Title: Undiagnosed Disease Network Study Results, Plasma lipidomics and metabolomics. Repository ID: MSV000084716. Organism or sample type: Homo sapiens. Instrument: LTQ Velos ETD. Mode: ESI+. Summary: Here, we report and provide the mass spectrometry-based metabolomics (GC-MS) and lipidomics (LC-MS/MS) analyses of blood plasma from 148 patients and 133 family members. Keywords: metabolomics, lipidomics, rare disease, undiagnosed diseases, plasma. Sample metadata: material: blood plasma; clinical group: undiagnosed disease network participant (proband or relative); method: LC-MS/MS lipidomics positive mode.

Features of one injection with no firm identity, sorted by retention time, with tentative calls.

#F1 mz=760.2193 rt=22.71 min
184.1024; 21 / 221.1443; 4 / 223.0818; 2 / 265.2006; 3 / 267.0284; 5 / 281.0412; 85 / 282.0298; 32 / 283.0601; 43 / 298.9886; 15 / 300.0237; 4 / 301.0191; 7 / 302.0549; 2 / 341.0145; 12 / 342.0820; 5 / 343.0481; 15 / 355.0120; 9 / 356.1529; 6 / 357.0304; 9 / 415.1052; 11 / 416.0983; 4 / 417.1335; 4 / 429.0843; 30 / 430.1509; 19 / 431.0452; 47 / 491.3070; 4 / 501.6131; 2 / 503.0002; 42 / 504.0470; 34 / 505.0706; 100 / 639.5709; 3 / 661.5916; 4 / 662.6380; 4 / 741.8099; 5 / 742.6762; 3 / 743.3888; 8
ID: Reads as siloxane background ion. A better scan would help confirm this.

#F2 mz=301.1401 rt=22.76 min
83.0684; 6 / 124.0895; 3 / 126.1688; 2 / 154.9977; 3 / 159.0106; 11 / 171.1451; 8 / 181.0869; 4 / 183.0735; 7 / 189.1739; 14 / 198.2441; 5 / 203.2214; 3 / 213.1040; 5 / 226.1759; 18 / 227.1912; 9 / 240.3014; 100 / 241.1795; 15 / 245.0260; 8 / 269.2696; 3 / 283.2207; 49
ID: Best ion formula, uncertain: C16H22NaO4+. A better scan would help confirm this.

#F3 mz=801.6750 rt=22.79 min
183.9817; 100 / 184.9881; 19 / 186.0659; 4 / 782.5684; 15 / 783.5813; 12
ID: Best ion formula, uncertain: C46H92N2O6P+. The selected precursor is its M+2 isotope peak.

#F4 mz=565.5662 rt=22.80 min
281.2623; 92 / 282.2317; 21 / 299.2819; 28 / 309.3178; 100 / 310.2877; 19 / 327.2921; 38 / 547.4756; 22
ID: Ion formula C36H73N2O2+; adduct and structure open. A better scan would help confirm this.

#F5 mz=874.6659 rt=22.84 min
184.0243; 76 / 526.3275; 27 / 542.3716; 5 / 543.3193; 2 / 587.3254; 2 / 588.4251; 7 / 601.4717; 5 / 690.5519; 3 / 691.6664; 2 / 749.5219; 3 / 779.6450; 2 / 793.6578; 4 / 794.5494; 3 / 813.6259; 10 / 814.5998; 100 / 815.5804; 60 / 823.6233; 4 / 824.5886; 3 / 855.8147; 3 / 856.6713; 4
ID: Best ion formula, uncertain: C52H93NO7P+. A better scan would help confirm this.

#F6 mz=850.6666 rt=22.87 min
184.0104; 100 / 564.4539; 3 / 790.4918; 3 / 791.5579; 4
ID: Best ion formula, uncertain: C50H93NO7P+. A better scan would help confirm this. Some main peaks are unassigned, so the spectrum may be mixed.

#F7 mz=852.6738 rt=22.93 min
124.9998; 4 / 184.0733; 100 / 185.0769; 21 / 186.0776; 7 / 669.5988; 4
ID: Probably PC O-42:5, C50H92NO7P, as [M+H]+. The selected precursor is its M+2 isotope peak.

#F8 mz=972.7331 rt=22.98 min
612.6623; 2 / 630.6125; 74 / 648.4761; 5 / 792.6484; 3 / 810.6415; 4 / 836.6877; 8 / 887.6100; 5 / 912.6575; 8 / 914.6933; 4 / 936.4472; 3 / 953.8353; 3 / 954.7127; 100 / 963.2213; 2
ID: Best ion formula, uncertain: C54H102NO13+. A better scan would help confirm this.

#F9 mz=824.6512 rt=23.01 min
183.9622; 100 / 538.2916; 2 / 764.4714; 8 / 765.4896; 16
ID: Best ion formula, uncertain: C48H91NO7P+. A better scan would help confirm this.

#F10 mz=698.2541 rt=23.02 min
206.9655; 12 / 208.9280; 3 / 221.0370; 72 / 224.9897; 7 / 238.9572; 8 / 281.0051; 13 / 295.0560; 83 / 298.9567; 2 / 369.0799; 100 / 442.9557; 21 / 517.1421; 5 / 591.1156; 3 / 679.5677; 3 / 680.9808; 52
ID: Reads as siloxane background ion. A better scan would help confirm this.

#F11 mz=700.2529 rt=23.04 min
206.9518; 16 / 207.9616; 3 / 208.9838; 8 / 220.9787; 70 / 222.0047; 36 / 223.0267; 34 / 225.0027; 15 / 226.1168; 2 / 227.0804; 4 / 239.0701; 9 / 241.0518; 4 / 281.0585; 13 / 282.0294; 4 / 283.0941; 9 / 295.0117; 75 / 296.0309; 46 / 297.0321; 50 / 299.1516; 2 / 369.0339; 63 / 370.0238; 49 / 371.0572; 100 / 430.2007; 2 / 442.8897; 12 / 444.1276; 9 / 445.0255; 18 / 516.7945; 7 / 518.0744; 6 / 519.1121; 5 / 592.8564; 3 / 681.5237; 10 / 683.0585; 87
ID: Reads as siloxane background ion. A better scan would help confirm this.

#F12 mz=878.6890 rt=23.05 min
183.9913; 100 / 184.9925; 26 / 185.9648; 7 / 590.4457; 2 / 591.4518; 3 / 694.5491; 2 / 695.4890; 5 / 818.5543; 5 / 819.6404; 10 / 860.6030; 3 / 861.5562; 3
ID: Best ion formula, uncertain: C52H95NO7P+. The selected precursor is its M+2 isotope peak.

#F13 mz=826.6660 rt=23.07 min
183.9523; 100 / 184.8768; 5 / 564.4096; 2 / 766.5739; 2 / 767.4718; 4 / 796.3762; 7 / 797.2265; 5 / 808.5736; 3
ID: Best ion formula, uncertain: C48H93NO7P+. Some main peaks are unassigned, so the spectrum may be mixed.

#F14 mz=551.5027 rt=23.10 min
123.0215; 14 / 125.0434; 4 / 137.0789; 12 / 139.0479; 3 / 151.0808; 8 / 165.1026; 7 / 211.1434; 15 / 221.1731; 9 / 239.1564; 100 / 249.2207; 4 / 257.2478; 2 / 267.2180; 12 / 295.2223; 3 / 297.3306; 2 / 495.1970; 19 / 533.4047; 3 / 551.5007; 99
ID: Ion formula C35H67O4+; adduct and structure open. A better scan would help confirm this. Some main peaks are unassigned, so the spectrum may be mixed.

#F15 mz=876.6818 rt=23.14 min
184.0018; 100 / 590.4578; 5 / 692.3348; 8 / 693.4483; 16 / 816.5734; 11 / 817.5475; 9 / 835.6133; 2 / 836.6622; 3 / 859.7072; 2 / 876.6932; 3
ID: Probably PC O-44:6, C52H94NO7P, as [M+H]+. A better scan would help confirm this.

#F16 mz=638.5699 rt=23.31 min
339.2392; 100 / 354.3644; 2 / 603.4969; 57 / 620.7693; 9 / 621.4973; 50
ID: Best ion formula, uncertain: C39H76NO5+. A better scan would help confirm this. Some main peaks are unassigned, so the spectrum may be mixed.
